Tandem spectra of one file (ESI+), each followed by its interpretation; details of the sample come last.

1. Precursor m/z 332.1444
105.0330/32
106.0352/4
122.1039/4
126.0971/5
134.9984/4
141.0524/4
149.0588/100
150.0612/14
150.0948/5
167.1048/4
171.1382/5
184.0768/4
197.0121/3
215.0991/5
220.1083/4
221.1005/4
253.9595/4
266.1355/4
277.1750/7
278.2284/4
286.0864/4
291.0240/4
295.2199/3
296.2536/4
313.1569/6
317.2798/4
[M+NH4]+ of C18H18O5; a weak lead is Diethylene glycol dibenzoate, O=C(OCCOCCOC(=O)c1ccccc1)c1ccccc1 or something close to it. RT = 268 s.
Ranked candidates for C18H18O5 [M+NH4]+: Diethylene glycol dibenzoate, O=C(OCCOCCOC(=O)c1ccccc1)c1ccccc1 (27%); none of these (73%)
Peaks: m/z 266.1355 C14H20NO4+; m/z 167.1048 C10H15O2+; m/z 149.0588 C9H9O2+; m/z 105.0330 C7H5O+

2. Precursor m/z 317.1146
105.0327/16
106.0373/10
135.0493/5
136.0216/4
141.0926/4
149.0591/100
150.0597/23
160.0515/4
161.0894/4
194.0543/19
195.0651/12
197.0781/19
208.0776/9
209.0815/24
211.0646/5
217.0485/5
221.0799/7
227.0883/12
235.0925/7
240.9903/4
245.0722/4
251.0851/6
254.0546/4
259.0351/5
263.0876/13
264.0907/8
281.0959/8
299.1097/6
Best ion formula, uncertain: C15H22ClO5+. The call may need more than this one scan. RT = 135 s.
Peaks: m/z 259.0351 C11H12ClO5+; m/z 245.0722 C15H14ClO+; m/z 235.0925 C13H15O4+; m/z 227.0883 C11H15O5+; m/z 221.0799 C12H13O4+; m/z 209.0815 C11H13O4+; m/z 197.0781 C10H13O4+; m/z 195.0651 C10H11O4+; m/z 149.0591 C9H9O2+; m/z 105.0327 C7H5O+

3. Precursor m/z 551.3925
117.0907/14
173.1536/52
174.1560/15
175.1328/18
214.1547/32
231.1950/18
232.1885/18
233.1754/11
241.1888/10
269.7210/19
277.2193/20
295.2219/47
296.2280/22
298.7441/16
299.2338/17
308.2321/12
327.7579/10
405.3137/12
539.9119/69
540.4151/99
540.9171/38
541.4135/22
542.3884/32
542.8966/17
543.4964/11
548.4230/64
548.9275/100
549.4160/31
Best ion formula, uncertain: C30H56NaO7+. Another ion of the same compound would help confirm this. RT = 510 s

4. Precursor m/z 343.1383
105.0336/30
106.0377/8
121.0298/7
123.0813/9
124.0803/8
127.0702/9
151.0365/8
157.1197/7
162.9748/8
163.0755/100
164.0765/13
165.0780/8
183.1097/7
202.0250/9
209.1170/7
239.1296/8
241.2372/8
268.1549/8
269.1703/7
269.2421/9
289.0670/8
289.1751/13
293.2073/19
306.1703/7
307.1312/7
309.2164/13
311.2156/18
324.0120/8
Best ion formula, uncertain: C16H23O8+. Another ion of the same compound would help confirm this. RT = 260 s.
Peaks: m/z 209.1170 C12H17O3+; m/z 163.0755 C10H11O2+; m/z 157.1197 C9H17O2+; m/z 151.0365 C8H7O3+; m/z 123.0813 C8H11O+; m/z 105.0336 C7H5O+

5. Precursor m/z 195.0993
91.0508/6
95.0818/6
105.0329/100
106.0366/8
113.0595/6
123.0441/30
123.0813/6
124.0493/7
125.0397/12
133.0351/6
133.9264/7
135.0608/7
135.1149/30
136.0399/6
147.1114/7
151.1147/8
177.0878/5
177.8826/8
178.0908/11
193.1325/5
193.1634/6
C11H15O3+; most likely C11H14O3 as [M+H]+. No structure assigned. This scan alone may not settle the call. RT = 229 s.
Ranked candidates for C11H14O3 [M+H]+: Tert-Butyl peroxybenzoate, CC(C)(C)OOC(=O)c1ccccc1 (8%); 3-hydroxybutyl benzoate, CC(O)CCOC(=O)c1ccccc1 (8%); none of these (84%)
Peaks: m/z 123.0813 C8H11O+; m/z 123.0441 C7H7O2+; m/z 113.0595 C6H9O2+; m/z 105.0329 C7H5O+

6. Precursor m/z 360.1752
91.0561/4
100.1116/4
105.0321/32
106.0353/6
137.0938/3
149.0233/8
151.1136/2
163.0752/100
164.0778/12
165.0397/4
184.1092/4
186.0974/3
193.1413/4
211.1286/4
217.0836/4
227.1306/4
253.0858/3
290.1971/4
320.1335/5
Likely Di(propylene glycol) dibenzoate, CC(COCC(C)OC(=O)c1ccccc1)OC(=O)c1ccccc1 or a close isomer (C20H22O5, [M+NH4]+). Class: Benzene and substituted derivatives. RT = 271 s.
Ranked candidates for C20H22O5 [M+NH4]+: Di(propylene glycol) dibenzoate, CC(COCC(C)OC(=O)c1ccccc1)OC(=O)c1ccccc1 (30%); 2-(2-benzoyloxypropoxy)propyl benzoate, CC(COC(=O)c1ccccc1)OCC(C)OC(=O)c1ccccc1 (14%); 2-(1-benzoyloxypropan-2-yloxy)propyl benzoate, CC(COC(=O)c1ccccc1)OC(C)COC(=O)c1ccccc1 (6%); 3-(3-benzoyloxypropoxy)propyl benzoate, O=C(OCCCOCCCOC(=O)c1ccccc1)c1ccccc1 (4%); none of these (46%)
Peaks: m/z 163.0752 C10H11O2+; m/z 149.0233 C8H5O3+; m/z 105.0321 C7H5O+

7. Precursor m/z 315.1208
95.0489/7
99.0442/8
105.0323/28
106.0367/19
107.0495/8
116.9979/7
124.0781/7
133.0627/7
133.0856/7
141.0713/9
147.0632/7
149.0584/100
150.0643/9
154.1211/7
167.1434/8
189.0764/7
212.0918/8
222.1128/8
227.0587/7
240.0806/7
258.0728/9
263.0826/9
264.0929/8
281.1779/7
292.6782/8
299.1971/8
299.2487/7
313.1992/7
[M+H]+ of C18H18O5, probably Diethylene glycol dibenzoate, O=C(OCCOCCOC(=O)c1ccccc1)c1ccccc1. This scan alone may not settle the call. RT = 177 s.
Ranked candidates for C18H18O5 [M+H]+: Diethylene glycol dibenzoate, O=C(OCCOCCOC(=O)c1ccccc1)c1ccccc1 (80%); none of these (20%)
Peaks: m/z 189.0764 C8H13O5+; m/z 149.0584 C9H9O2+ (*CCOC(=O)c1ccccc1); m/z 147.0632 C6H11O4+; m/z 133.0627 C9H9O+; m/z 107.0495 C7H7O+ (*C(=O)c1ccccc1); m/z 105.0323 C7H5O+ benzoyl; m/z 99.0442 C5H7O2+; m/z 95.0489 C6H7O+

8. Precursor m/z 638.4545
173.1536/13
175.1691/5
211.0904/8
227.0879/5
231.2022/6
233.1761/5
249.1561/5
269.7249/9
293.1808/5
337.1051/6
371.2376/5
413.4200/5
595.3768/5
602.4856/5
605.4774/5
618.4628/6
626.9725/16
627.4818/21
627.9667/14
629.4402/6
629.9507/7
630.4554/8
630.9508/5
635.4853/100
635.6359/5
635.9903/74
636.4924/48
Best ion formula, uncertain: C34H65NNaO8+. Another ion of the same compound would help confirm this. Much of the strong signal is not assigned to this ion. RT = 543 s

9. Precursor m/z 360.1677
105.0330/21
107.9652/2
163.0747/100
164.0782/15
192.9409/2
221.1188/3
Best ion formula, uncertain: C16H26NO8+. This scan alone may not settle the call. RT = 566 s.
Peaks: m/z 163.0747 C10H11O2+; m/z 105.0330 C7H5O+

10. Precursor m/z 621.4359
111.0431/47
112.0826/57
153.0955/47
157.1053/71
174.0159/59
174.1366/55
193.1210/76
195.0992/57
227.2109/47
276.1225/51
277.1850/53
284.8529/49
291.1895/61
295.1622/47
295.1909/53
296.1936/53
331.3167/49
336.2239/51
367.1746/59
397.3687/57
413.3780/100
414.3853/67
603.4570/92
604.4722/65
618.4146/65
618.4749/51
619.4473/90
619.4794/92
Best ion formula, uncertain: C36H61O8+. This scan alone may not settle the call. RT = 561 s

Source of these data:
Sample origin: Homo sapiens
Instrument: maXis
Material: skin swab
Project: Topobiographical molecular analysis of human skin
